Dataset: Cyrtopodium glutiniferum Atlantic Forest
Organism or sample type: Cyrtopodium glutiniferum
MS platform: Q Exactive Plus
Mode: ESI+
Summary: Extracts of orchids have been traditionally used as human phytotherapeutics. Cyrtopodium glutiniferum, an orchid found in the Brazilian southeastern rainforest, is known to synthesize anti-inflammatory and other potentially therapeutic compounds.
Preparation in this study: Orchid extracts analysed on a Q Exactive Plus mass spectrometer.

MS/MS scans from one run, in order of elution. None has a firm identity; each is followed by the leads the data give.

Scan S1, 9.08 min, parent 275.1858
Very strong: 95.0863 [C7H11+]. Strong: 129.0553 [C6H9O3+], 67.0551 [C5H7+], 119.0861 [C9H11+], 101.0604 [C5H9O2+], 81.0707 [C6H9+], 105.0706 [C8H9+], 93.0707 [C7H9+], 221.1542 [C14H21O2+ loss of 3 H2O], 175.1485 [C13H19+]. Medium: 239.1644, 109.1018 [C8H13+], 203.1442 [C14H19O+ loss of H8O4], 161.1334 [C12H17+], 147.0654 [C6H11O4+], 113.0968 [C7H13O+], 91.0551 [C7H7+], 83.0500 [C5H7O+].
Assignment: Ion C14H27O5+, likely [M+H]+ of C14H26O5; structure open.

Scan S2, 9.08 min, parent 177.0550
Very strong: 145.0289 [C9H5O2+ loss of CH4O]. Strong: 146.0731, 117.0341 [C8H5O+ loss of C2H4O2], 177.0543 [C10H9O3+ precursor], 88.0223, 121.0654 [C8H9O+ loss of C2O2], 149.0604 [C9H9O2+ loss of CO]. Medium: 91.0549 [C7H7+ loss of C3H2O3], 136.0762, 150.0917, 89.0393 [C7H5+ loss of C3H4O3], 117.0704, 108.0451, 160.0757, 106.0419 [C7H6O+•], 146.0320, 93.0706 [C7H9+ loss of C3O3], 162.0681.
Assignment: Ion C10H9O3+, likely [M+H]+ of C10H8O3; structure open.

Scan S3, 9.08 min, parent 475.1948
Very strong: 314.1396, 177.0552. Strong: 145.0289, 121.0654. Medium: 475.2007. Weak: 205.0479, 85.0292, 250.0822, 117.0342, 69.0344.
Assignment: Fragments with one fitting formula: 121.0654 C8H9O+, 85.0292 C4H5O2+.

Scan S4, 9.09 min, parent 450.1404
Very strong: 450.1399 [C21H24NO10+ precursor]. Strong: 270.0772 [C15H12NO4+]. Medium: 227.0583 [C13H9NO3+•], 242.0816 [C14H12NO3+], 247.0578, 210.0558 [C13H8NO2+], 107.0497 [C7H7O+], 85.0290 [C4H5O2+], 288.0872, 228.0669 [C13H10NO3+], 69.0343 [C4H5O+], 255.0531 [C14H9NO4+•], 409.1852. Weak: 84.0815 [C5H10N+], 271.0801, 81.0705 [C6H9+], 167.0704 [C9H11O3+], 70.0658 [C4H8N+].
Assignment: Ion formula probably C21H24NO10+.

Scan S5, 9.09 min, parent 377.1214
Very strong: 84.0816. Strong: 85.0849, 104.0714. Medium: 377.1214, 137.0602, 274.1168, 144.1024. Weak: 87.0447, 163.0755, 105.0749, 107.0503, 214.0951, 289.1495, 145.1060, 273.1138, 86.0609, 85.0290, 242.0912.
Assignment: Fragments with one fitting formula: 144.1024 C7H14NO2+, 104.0714 C4H10NO2+, 87.0447 C4H7O2+, 86.0609 C4H8NO+, 85.0290 C4H5O2+, 84.0816 C5H10N+. Commonly read as 84.0816 (lysine or pipecolate immonium), though other structures fit.

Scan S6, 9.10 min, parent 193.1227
Very strong: 161.0602, 105.0706 [C8H9+ loss of C4H8O2], 133.0654 [C9H9O+ loss of C3H8O]. Strong: 98.0608, 133.1018 [C10H13+ loss of C2H4O2]. Medium: 135.0446 [C8H7O2+ loss of C4H10], 91.0549 [C7H7+], 162.0636, 134.0686, 115.0549 [C9H7+ loss of C3H10O2], 119.0862 [C9H11+ loss of C3H6O2], 106.0738, 193.1230 [C12H17O2+ precursor], 176.0711. Weak: 166.0869, 79.0550 [C6H7+], 108.0450, 103.0550 [C8H7+ loss of C4H10O2].
Assignment: Ion formula C12H17O2+; adduct and structure open.

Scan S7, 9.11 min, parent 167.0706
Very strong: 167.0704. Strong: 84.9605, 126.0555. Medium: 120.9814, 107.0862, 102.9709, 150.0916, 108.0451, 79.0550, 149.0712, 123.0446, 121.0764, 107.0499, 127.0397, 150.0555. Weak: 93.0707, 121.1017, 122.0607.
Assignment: Ion formula probably C9H11O3+. Some main peaks are unassigned, so the spectrum may be mixed.

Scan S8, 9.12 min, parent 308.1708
Very strong: 175.0873, 205.0715 [C8H13O6+]. Strong: 291.1359, 81.0343 [C5H5O+], 167.0708 [C9H11O3+], 127.0396 [C6H7O3+], 187.0605, 69.0708 [C5H9+], 85.0292 [C4H5O2+], 69.0344 [C4H5O+]. Medium: 109.0292 [C6H5O2+], 99.0448 [C5H7O2+], 97.0285 [C5H5O2+], 107.0492 [C7H7O+], 71.0496 [C4H7O+], 145.0494 [C6H9O4+], 292.1179, 250.1072.
Assignment: Ion C13H26NO7+, likely [M+NH4]+ of C13H22O7; structure open.

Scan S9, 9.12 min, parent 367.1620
Very strong: 367.1624 [C16H23N4O6+ precursor], 191.0822 [C10H11N2O2+]. Strong: 190.0981 [C10H12N3O+]. Medium: 306.1458 [C15H20N3O4+ loss of CH3NO2], 69.0344 [C4H5O+], 289.1192 [C15H17N2O4+ loss of CH6N2O2], 324.1567 [C15H22N3O5+ loss of HNCO], 86.0972 [C5H12N+]. Weak: 159.0922 [C10H11N2+], 147.0921 [C9H11N2+], 192.0854, 137.0602 [C8H9O2+], 99.0448 [C5H7O2+], 271.1086 [C15H15N2O3+ loss of CH8N2O3], 189.1132 [C9H17O4+], 297.1344, 107.0498 [C7H7O+], 81.0343 [C5H5O+].
Assignment: Ion C16H23N4O6+, likely [M+H]+ of C16H22N4O6; structure open.

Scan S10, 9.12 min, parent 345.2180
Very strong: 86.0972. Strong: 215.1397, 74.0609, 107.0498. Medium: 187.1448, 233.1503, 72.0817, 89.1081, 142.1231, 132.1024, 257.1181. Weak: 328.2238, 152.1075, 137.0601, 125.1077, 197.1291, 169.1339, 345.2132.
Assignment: Candidate ion formulas, none certain: C20H29N2O3+ (80% of fragment height). Top candidate: [M+H]+ of C20H28N2O3. Under C20H29N2O3+: assigned ions: 257.1181 C16H17O3+, 215.1397 C10H19N2O3+, 197.1291 C10H17N2O2+, 187.1448 C9H19N2O2+, 169.1339 C9H17N2O+, 152.1075 C9H14NO+, 142.1231 C8H16NO+, 137.0601 C8H9O2+, 132.1024 C6H14NO2+, 125.1077 C7H13N2+, 107.0498 C7H7O+, 89.1081 C4H13N2+, 86.0972 C5H12N+, 74.0609 C3H8NO+, 72.0817 C4H10N+.

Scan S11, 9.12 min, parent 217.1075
Very strong: 155.0708 [C8H11O3+ loss of C2H6O2], 173.0816 [C8H13O4+ loss of C2H4O]. Strong: 111.0447 [C6H7O2+], 217.1058 [C10H17O5+ precursor], 129.0554 [C6H9O3+ loss of C4H8O2], 83.0500 [C5H7O+], 176.0709. Medium: 101.0603 [C5H9O2+], 172.0757, 200.0712, 95.0500 [C6H7O+], 55.0552 [C4H7+], 122.0688, 89.0603 [C4H9O2+], 175.0876, 121.0653 [C8H9O+ loss of C2H8O4], 156.0737, 174.0851.
Assignment: [M+H]+ of C10H16O5; a weak lead is Lactone G (AA-DEG), O=C1CCCCC(=O)OCCOCCO1 or something close to it.
Candidates for C10H16O5 [M+H]+, with the chance of each: 0.43 Lactone G (AA-DEG), O=C1CCCCC(=O)OCCOCCO1; 0.57 other

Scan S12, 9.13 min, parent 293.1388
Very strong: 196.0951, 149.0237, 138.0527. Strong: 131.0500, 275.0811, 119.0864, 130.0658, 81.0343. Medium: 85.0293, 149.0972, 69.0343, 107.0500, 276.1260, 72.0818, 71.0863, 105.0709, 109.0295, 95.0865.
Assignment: Fragments with one fitting formula: 149.0972 C10H13O+, 149.0237 C8H5O3+, 130.0658 C9H8N+, 119.0864 C9H11+, 107.0500 C7H7O+, 105.0709 C8H9+, 95.0865 C7H11+, 85.0293 C4H5O2+, 81.0343 C5H5O+, 71.0863 C5H11+, 69.0343 C4H5O+. Commonly read as 149.0237 (phthalate), 130.0658 (indole methylene), though other structures fit.

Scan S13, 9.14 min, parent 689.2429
Very strong: 205.0478 [C9H10NaO4+], 689.2436 [C32H42NaO15+ precursor]. Medium: 429.1538 [C21H26NaO8+], 206.0512. Weak: 415.1375 [C20H24NaO8+], 279.0847 [C12H16NaO6+], 218.0555, 232.0716.
Assignment: Ion C32H42NaO15+, likely [M+Na]+ of C32H42O15; structure open.
Candidates for C32H42O15 [M+Na]+, with the chance of each: 0.13 COc1cc(C(O)C(CO)Oc2c(OC)cc(C(O)C(CO)Oc3c(OC)cc(C(O)C(O)CO)cc3OC)cc2OC)ccc1O (in silico); 0.87 other

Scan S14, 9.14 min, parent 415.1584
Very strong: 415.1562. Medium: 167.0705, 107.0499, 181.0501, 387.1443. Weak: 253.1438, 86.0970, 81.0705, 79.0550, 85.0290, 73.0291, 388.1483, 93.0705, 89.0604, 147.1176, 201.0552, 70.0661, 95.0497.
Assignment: Losses from the precursor: HCN to 388.1483. Fragments with one fitting formula: 147.1176 C11H15+, 107.0499 C7H7O+, 95.0497 C6H7O+, 93.0705 C7H9+, 89.0604 C4H9O2+, 86.0970 C5H12N+, 85.0290 C4H5O2+, 81.0705 C6H9+, 79.0550 C6H7+, 73.0291 C3H5O2+. Commonly read as 89.0604 (polyethylene glycol unit), 86.0970 (leucine or isoleucine immonium), though other structures fit.

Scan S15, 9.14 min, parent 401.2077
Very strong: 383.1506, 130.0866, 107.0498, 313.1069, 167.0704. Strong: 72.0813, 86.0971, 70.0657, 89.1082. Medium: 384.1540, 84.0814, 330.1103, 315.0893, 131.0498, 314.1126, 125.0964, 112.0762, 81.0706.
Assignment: Fragments with one fitting formula: 130.0866 C6H12NO2+, 125.0964 C8H13O+, 112.0762 C6H10NO+, 107.0498 C7H7O+, 89.1082 C4H13N2+, 86.0971 C5H12N+, 84.0814 C5H10N+, 81.0706 C6H9+, 72.0813 C4H10N+, 70.0657 C4H8N+. Commonly read as 86.0971 (leucine or isoleucine immonium), 84.0814 (lysine or pipecolate immonium), 70.0657 (proline immonium), though other structures fit.

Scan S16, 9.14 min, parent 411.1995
Very strong: 163.0758 [C10H11O2+], 131.0497 [C9H7O+]. Strong: 411.1986 [C19H32NaO8+ precursor]. Medium: 169.0501 [C8H9O4+], 98.0972. Weak: 103.0550 [C8H7+], 141.0553 [C7H9O3+], 203.0534 [C6H12NaO6+], 99.1005, 70.0659.
Assignment: Ion formula probably C19H32NaO8+. Another ion of the same compound would help confirm this.

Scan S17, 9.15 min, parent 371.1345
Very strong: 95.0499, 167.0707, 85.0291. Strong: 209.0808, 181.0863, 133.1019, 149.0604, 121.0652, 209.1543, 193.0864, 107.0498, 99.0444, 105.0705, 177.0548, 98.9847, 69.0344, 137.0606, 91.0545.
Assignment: Fragments with one fitting formula: 137.0606 C8H9O2+, 133.1019 C10H13+, 121.0652 C8H9O+, 107.0498 C7H7O+, 105.0705 C8H9+, 99.0444 C5H7O2+, 95.0499 C6H7O+, 91.0545 C7H7+, 85.0291 C4H5O2+. Commonly read as 91.0545 (benzyl or tropylium), though other structures fit.

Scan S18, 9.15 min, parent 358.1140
Very strong: 137.0602 [C8H9O2+], 91.0547 [C7H7+], 151.0760 [C9H11O2+], 107.0495 [C7H7O+]. Strong: 81.0341 [C5H5O+], 105.0706 [C8H9+]. Medium: 131.0494 [C9H7O+], 167.0706 [C9H11O3+], 70.0660, 72.0813, 171.0442 [C11H7O2+], 87.0445 [C4H7O2+], 86.0972, 326.1075, 179.0705 [C10H11O3+], 323.0768, 152.0706 [C8H10NO2+], 107.0861 [C8H11+].
Assignment: Ion formula C15H20NO9+; adduct and structure open. This scan alone may not settle the call.

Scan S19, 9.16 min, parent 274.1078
Very strong: 274.1098 [C15H16NO4+ precursor], 109.1019. Strong: 67.0551 [C5H7+], 120.0659 [C4H10NO3+], 95.0864 [C7H11+], 74.0607 [C3H8NO+], 102.0556 [C4H8NO2+], 133.0652 [C9H9O+]. Medium: 173.1176, 257.0919, 91.0549 [C7H7+], 81.0706 [C6H9+], 93.0706 [C7H9+], 121.0653 [C8H9O+], 257.1299, 107.0863 [C8H11+], 119.0863 [C9H11+]. Weak: 151.0396 [C8H7O3+].
Assignment: Ion formula probably C15H16NO4+. The call may need more than this one scan.

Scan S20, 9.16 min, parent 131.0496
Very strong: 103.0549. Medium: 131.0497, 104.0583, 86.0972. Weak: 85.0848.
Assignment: Losses from the precursor: CO to 103.0549. Fragments with one fitting formula: 103.0549 C8H7+.

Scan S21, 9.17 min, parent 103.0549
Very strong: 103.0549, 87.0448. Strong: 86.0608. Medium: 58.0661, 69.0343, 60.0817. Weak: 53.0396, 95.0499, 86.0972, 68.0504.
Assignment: Unknown.

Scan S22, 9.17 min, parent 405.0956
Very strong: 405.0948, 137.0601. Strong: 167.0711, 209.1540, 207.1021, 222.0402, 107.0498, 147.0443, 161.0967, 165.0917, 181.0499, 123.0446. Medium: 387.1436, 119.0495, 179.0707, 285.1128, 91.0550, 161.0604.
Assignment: Fragments with one fitting formula: 161.0967 C11H13O+, 123.0446 C7H7O2+, 119.0495 C8H7O+, 107.0498 C7H7O+, 91.0550 C7H7+. Commonly read as 91.0550 (benzyl or tropylium), though other structures fit.

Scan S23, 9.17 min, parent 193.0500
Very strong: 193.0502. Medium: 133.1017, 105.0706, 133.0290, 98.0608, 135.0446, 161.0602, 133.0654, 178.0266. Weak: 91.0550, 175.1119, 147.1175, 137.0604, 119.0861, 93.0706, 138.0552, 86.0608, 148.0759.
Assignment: Ion C10H9O4+, likely [M+H]+ of C10H8O4; structure open.

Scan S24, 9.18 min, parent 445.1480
Very strong: 445.1484 [C21H26NaO9+ precursor], 147.0445 [C9H7O2+]. Strong: 284.1290. Medium: 121.0654 [C8H9O+]. Weak: 107.0498 [C7H7O+], 119.0497 [C8H7O+].
Assignment: Ion C21H26NaO9+, likely [M+Na]+ of C21H26O9; structure open.
Candidates for C21H26O9 [M+Na]+, with the chance of each: 0.13 COc1cc(C(O)C(CO)Oc2c(OC)cc(C(=O)CCO)cc2OC)ccc1O; 0.87 other

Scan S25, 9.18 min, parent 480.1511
Very strong: 219.1750. Strong: 237.1856, 133.1017 [C10H13+], 93.0706 [C7H9+], 238.0719 [C11H12NO5+]. Medium: 81.0706 [C6H9+], 201.1642 [C15H21+], 95.0863 [C7H11+], 119.0862 [C9H11+], 105.0705 [C8H9+], 97.0292 [C5H5O2+], 81.0342 [C5H5O+], 107.0864 [C8H11+], 109.1018 [C8H13+], 192.0663 [C10H10NO3+], 71.0500 [C4H7O+], 151.1122 [C10H15O+], 123.1174 [C9H15+].
Assignment: Ion formula C22H26NO11+; adduct and structure open. This scan alone may not settle the call.
